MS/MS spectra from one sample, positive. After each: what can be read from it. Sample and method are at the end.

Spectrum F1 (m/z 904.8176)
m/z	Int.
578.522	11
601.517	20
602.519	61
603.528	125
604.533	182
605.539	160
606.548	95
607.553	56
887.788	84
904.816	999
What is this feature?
Precursor loses NH3 to 887.788. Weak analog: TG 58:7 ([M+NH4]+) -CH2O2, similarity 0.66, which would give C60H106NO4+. tR 10.5 min.

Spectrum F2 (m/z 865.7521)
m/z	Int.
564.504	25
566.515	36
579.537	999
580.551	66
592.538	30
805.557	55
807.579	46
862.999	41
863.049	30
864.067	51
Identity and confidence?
Tentative composition C53H101O8+. tR 10.9 min.

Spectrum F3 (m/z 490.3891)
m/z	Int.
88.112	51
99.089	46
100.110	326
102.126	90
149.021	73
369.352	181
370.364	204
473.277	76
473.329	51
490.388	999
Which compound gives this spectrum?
Low-mass fragments fit 102.126 C6H16N+, 88.112 C5H14N+. tR 11.2 min.

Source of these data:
Sample origin: Mus musculus
Sample: strain: C57BL/6; material: plasma; time: 24 weeks of age; treatment: high-fat diet plus streptozotocin
Project: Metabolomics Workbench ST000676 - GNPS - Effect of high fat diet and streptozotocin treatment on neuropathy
